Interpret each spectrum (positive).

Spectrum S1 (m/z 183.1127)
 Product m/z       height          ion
      55.055           28
      69.070           59      C5H9+
      71.049           28
      81.070           69      C6H9+
      83.086           55     C6H11+
      91.054           25
      93.070           40 C7H9+ (loss of C2H6N2O2)
      95.049           28
      95.086          190 C7H11+ (loss of C2H4N2O2)
      97.065           63 C6H9O+ (loss of C3H6N2O)
      98.984           30
      99.044           94 C5H7O2+ (loss of C4H8N2)
     105.034           28
     109.065           37 C7H9O+ (loss of C2H6N2O)
     109.101           54 C8H13+ (loss of CH2N2O2)
     111.081           24
     119.086           55
     123.044           39 C7H7O2+ (loss of C2H8N2)
     123.081          150 C8H11O+ (loss of CH4N2O)
     125.060           92 C7H9O2+ (loss of C2H6N2)
     126.092          218 C7H12NO+ (loss of C2H3NO)
     127.076           25
     137.096          170
     138.091           58 C8H12NO+ (loss of CH3NO)
     139.076          109 C8H11O2+ (loss of CH4N2)
     141.091           40 C8H13O2+ (loss of CH2N2)
     147.081           27
     150.951           31
     151.022           29
     151.039           30
     155.026           62
     155.086           50
     155.107           41
     156.102          866 C8H14NO2+ (loss of HCN)
     165.091          149
     183.113          999 C9H15N2O2+ precursor
ID: Likely formula C9H14N2O2 ([M+H]+, ion C9H15N2O2+). (p = 0.73). It comes off at 738 s.

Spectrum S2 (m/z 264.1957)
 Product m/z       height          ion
      58.065          999     C3H8N+
     185.037          153
     217.990           77
     233.013          237
     264.196           36 C16H26NO2+ precursor
ID: [M+H]+ of C16H25NO2; best candidate, uncertain: Tramadol, COc1cccc(C2(O)CCCCC2CN(C)C)c1. (p = 0.56). It comes off at 740 s.
Possible structures for C16H25NO2 [M+H]+ (probability): Tramadol, COc1cccc(C2(O)CCCCC2CN(C)C)c1: 0.56; Desvenlafaxine, CN(C)CC(c1ccc(O)cc1)C1(O)CCCCC1: 0.04; CC1CCC(CN(C)C)C(O)(c2cccc(O)c2)C1: 0.04; other: 0.36

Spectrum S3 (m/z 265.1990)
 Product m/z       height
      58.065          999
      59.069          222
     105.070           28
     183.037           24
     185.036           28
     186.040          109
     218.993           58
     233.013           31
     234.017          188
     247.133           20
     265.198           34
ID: Best ion formula, uncertain: C16H26NO2+. The selected precursor is its M+1 isotope peak. (p = 0.72). It comes off at 740 s.

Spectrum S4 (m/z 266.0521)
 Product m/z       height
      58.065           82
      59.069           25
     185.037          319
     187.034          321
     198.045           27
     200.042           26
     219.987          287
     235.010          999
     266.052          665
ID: Likely calcium adduct ion: CaC11H16NO2S+. (p = 0.54). It comes off at 740 s.

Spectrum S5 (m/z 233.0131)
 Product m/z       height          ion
     183.021           93 C9H8ClO2+ (loss of CH3Cl)
     198.044          393 C10H11ClO2+•
     217.990          999 C9H8Cl2O2+•
     233.013          293 C10H11Cl2O2+ precursor
ID: Likely formula C10H10Cl2O2 ([M+H]+, ion C10H11Cl2O2+). (p = 0.71). It comes off at 740 s.
Possible structures for C10H10Cl2O2 [M+H]+ (probability): 3,6-bis(chloromethylidene)-1,4-dimethoxycyclohexa-1,4-diene, COc1cc(=CCl)c(OC)cc1=CCl: 0.20; 2,4-dichloro-3-ethenyl-1,5-dimethoxybenzene, C=Cc1c(Cl)c(OC)cc(OC)c1Cl: 0.07; other: 0.73

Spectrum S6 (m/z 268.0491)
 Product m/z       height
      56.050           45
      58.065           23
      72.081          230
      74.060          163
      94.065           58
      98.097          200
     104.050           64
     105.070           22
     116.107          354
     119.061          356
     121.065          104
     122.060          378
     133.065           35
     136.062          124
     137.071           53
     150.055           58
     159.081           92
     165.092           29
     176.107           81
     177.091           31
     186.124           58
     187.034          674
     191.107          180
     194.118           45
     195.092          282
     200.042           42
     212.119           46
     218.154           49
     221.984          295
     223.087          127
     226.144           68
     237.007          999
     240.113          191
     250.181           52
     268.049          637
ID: Losses from the precursor: CH5N to 237.007. Small ions: 137.071 C7H9N2O+, 136.062 C5H6N5+, 122.060 C7H8NO+, 121.065 C8H9O+, 119.061 C7H7N2+, 116.107 C6H14NO+, 104.050 C7H6N+, 98.097 C6H12N+, 94.065 C6H8N+, 74.060 C3H8NO+, 72.081 C4H10N+. No confident formula. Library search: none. It comes off at 741 s.

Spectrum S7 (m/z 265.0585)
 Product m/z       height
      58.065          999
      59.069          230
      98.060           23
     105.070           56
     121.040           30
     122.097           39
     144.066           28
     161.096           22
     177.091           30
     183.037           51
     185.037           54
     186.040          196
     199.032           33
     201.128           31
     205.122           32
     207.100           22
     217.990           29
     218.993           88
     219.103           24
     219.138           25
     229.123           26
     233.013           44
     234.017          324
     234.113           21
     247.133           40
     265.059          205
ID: Losses from the precursor: CH5N to 234.017. Small ions: 58.065 C3H8N+. Formula candidates: C8H14N2O6P+ (59% of fragment height). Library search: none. It comes off at 742 s.

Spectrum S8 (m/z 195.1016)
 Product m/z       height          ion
      69.034           33     C4H5O+
      84.960           46
      89.060           98
      93.070           86      C7H9+
      95.049           35     C6H7O+
      95.086           42     C7H11+
     107.049           40 C7H7O+ (loss of C4H8O2)
     107.086          154 C8H11+ (loss of C3H4O3)
     109.065           54 C7H9O+ (loss of C4H6O2)
     111.044           52 C6H7O2+ (loss of C5H8O)
     121.065           55 C8H9O+ (loss of C3H6O2)
     121.101           90 C9H13+ (loss of C2H2O3)
     125.060           34 C7H9O2+ (loss of C4H6O)
     131.086           50 C10H11+ (loss of CH2O2 + H2O)
     135.081          194 C9H11O+ (loss of C2H4O2)
     135.117          424
     137.060           59 C8H9O2+ (loss of C3H6O)
     137.096           45 C9H13O+ (loss of C2H2O2)
     138.066          291
     139.076           47 C8H11O2+ (loss of C3H4O)
     149.097          238 C10H13O+ (loss of CH2O2)
     149.107           73
     151.112           64 C10H15O+ (loss of CO2)
     153.091           88 C9H13O2+ (loss of C2H2O)
     163.039          108
     163.061           35
     163.073          158
     165.089           89
     167.071           40 C9H11O3+ (loss of C2H4)
     167.107           43 C10H15O2+ (loss of CO)
     177.055           93
     177.091          395 C11H13O2+ (loss of H2O)
     177.103           92
     177.128           81
     181.071          124
     195.102          999 C11H15O3+ precursor
ID: Likely formula C11H14O3 ([M+H]+, ion C11H15O3+). (p = 0.86). It comes off at 763 s.

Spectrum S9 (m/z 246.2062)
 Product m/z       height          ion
      56.050           27
      58.065           85     C3H8N+
      59.049          999     C3H7O+
     100.076           37
     123.117           20
     140.144           38
     142.123          487   C8H16NO+
     158.154           91 C9H20NO+ (loss of C4H8O2)
     204.113           21
     211.892           23
     214.217           42
     218.118           37
     228.065           32
     228.102           33
     228.113           55
     246.207          706 C13H28NO3+ precursor
ID: Likely formula C13H27NO3 ([M+H]+, ion C13H28NO3+). (p = 0.82). It comes off at 764 s.
Possible structures for C13H27NO3 [M+H]+ (probability): CC(C)(O)CON1C(C)(C)CC(O)CC1(C)C: 0.50; other: 0.50

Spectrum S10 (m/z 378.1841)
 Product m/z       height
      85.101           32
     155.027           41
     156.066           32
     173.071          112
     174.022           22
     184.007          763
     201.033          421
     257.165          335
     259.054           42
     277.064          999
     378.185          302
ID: Formula candidates: C19H28N3O3S+ (91% of fragment height). If right, neutral C19H27N3O3S, [M+H]+. Under C19H28N3O3S+: main product ions: 277.064 C13H13N2O3S+, 257.165 C16H21N2O+, 184.007 C7H6NO3S+, 173.071 C10H9N2O+, 155.027 C6H7N2OS+. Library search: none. It comes off at 829 s.

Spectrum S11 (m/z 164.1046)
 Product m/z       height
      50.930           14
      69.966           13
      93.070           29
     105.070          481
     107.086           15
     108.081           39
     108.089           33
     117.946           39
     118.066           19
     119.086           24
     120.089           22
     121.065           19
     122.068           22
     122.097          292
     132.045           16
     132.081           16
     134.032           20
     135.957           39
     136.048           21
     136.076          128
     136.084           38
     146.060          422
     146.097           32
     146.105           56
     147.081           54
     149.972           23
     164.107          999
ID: Small ions: 122.097 C8H12N+, 108.081 C7H10N+. No confident formula. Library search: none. It comes off at 840 s.

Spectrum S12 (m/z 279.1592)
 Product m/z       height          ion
      58.065          112
      95.086           67     C7H11+
     109.065           74     C7H9O+
     111.081          100    C7H11O+
     121.102           69     C9H13+
     135.081           99    C9H11O+
     145.102           74    C11H13+
     149.024          197    C8H5O3+
     149.096           98   C10H13O+
     159.081           75   C11H11O+
     159.117           69    C12H15+
     161.096           69   C11H13O+
     173.097          121   C12H13O+
     173.133           79    C13H17+
     177.091           93  C11H13O2+
     177.128           68   C12H17O+
     187.112          110 C13H15O+ (loss of C3H8O3)
     191.107          112 C12H15O2+ (loss of C4H8O2)
     201.128          115 C14H17O+ (loss of C2H6O3)
     205.123          102 C13H17O2+ (loss of C3H6O2)
     215.107          100 C14H15O2+ (loss of C2H8O2)
     215.144          122 C15H19O+ (loss of CH2O2 + H2O)
     219.103          109 C13H15O3+ (loss of C3H8O)
     219.138          999 C14H19O2+ (loss of C2H4O2)
     233.118          128 C14H17O3+ (loss of C2H6O)
     233.132           77
     233.154          111 C15H21O2+ (loss of CH2O2)
     237.128           68
     243.139          131 C16H19O2+ (loss of 2 H2O)
     247.133           94 C15H19O3+ (loss of CH4O)
     251.107           67
     251.143           77
     261.113          154
     261.149          326 C16H21O3+ (loss of H2O)
     265.046          340
     279.159          571 C16H23O4+ precursor
ID: Likely formula C16H22O4 ([M+H]+, ion C16H23O4+). (p = 0.87). It comes off at 846 s.

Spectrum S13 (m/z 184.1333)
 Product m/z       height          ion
      55.054           38
      57.070           35
      67.054           38
      69.070          132      C5H9+
      71.049           32
      79.054           50      C6H7+
      81.070          148      C6H9+
      83.049           32
      86.060           68 C4H8NO+ (loss of C6H10O)
      93.070          126 C7H9+ (loss of C3H9NO2)
      95.086           68 C7H11+ (loss of C3H7NO2)
      97.065           64 C6H9O+ (loss of C4H9NO)
      97.101          159 C7H13+ (loss of C3H5NO2)
      98.984          999
     100.039           79 C4H6NO2+ (loss of C6H12)
     100.076           56 C5H10NO+ (loss of C5H8O)
     107.086           70 C8H11+ (loss of C2H7NO2)
     111.117           46 C8H15+ (loss of C2H3NO2)
     114.092           30
     116.995           33
     121.101          469 C9H13+ (loss of CH5NO2)
     127.016          443
     128.019          203
     131.086           70 C10H11+ (loss of 2 H2O + NH3)
     138.128          310 C9H16N+ (loss of CH2O2)
     139.112          320 C9H15O+ (loss of CH3NO)
     149.096          107 C10H13O+ (loss of H2O + NH3)
     152.107           30
     155.047           78
     156.050          144
     156.089           32
     156.139          148 C9H18NO+ (loss of CO)
     165.978           31
     166.123           85 C10H16NO+ (loss of H2O)
     167.107           36
     184.133          838 C10H18NO2+ precursor
ID: The ion is C10H18NO2+. (p = 1.00). It comes off at 852 s.

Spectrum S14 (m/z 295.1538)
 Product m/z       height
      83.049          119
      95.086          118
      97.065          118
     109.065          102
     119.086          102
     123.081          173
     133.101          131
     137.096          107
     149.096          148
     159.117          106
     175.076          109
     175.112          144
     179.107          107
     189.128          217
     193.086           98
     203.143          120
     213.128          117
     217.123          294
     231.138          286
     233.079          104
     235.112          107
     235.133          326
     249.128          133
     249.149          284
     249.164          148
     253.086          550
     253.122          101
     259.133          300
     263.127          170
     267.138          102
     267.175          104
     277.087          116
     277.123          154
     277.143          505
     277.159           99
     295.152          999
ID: Losses from the precursor: H2O to 277.143, 2 H2O to 259.133, C2H4O2 to 235.133, CH2O2 + H2O to 231.138. Small ions: 159.117 C12H15+, 137.096 C9H13O+, 133.101 C10H13+, 123.081 C8H11O+, 119.086 C9H11+, 109.065 C7H9O+, 97.065 C6H9O+, 95.086 C7H11+, 83.049 C5H7O+. No confident formula. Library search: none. It comes off at 878 s.

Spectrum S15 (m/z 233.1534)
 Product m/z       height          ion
      81.070           68      C6H9+
     105.070           61      C8H9+
     109.065           60     C7H9O+
     119.086           81     C9H11+
     121.101           60     C9H13+
     123.081           58    C8H11O+
     131.086           83    C10H11+
     133.101           75    C10H13+
     135.081           60 C9H11O+ (loss of C6H10O)
     145.101          172 C11H13+ (loss of C4H8O2)
     147.117           59 C11H15+ (loss of C4H6O2)
     149.096           57 C10H13O+ (loss of C5H8O)
     159.081           98 C11H11O+ (loss of C4H10O)
     159.117          194 C12H15+ (loss of C3H6O2)
     161.097           54 C11H13O+ (loss of C4H8O)
     163.112           77 C11H15O+ (loss of C4H6O)
     171.117           76 C13H15+ (loss of C2H6O2)
     173.096          181 C12H13O+ (loss of C3H8O)
     173.133          292 C13H17+ (loss of C2H4O2)
     175.112          149 C12H15O+ (loss of C3H6O)
     177.091           71 C11H13O2+ (loss of C4H8)
     187.076           60
     187.112          255 C13H15O+ (loss of C2H6O)
     187.148          197 C14H19+ (loss of CH2O2)
     189.127           67 C13H17O+ (loss of C2H4O)
     191.107          128 C12H15O2+ (loss of C3H6)
     191.143          168 C13H19O+ (loss of C2H2O)
     197.133           84 C15H17+ (loss of 2 H2O)
     201.055           73
     205.123          110 C13H17O2+ (loss of C2H4)
     205.159           60 C14H21O+ (loss of CO)
     215.071          104
     215.107          305
     215.143          262 C15H19O+ (loss of H2O)
     219.066           62
     233.154          999 C15H21O2+ precursor
ID: The ion is C15H21O2+. (p = 1.00). It comes off at 879 s.

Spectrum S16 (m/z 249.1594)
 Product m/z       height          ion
      85.101           38
      94.065           27
     104.050          154     C7H6N+
     105.070           26
     107.086           35
     119.086           30
     121.101           33
     123.081           31
     133.102           40    C10H13+
     135.080           38
     145.101           32
     147.081           31
     147.117           36
     148.039           58   C8H6NO2+
     149.096           30
     157.101           34
     159.117           29
     161.096           90 C11H13O+ (loss of C3H8N2O)
     161.133           42 C12H17+ (loss of C2H4N2O2)
     165.066          999 C8H9N2O2+ (loss of C6H12)
     165.091           31
     171.117           44 C13H15+ (loss of CH6N2O2)
     175.076           26
     175.112           54 C12H15O+ (loss of C2H6N2O)
     185.132           61
     189.091           55 C12H13O2+ (loss of C2H8N2)
     189.128          105 C13H17O+ (loss of CH4N2O)
     191.107           32
     203.107           59 C13H15O2+ (loss of CH6N2)
     203.143          117
     207.138           37
     213.128           29
     231.102           61
     231.138          124
     231.174           71
     249.161          224 C14H21N2O2+ precursor
ID: Best ion formula, uncertain: C14H21N2O2+. (p = 0.59). It comes off at 884 s.

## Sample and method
MS platform: Q Exactive HF
Preparation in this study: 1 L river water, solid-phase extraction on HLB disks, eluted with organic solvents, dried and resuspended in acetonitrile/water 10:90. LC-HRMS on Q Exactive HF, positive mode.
Material: river surface water
Setting: river, Luxembourg monitoring
Extract: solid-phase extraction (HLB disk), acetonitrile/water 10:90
Method: LC-HRMS Q Exactive HF, positive mode
Data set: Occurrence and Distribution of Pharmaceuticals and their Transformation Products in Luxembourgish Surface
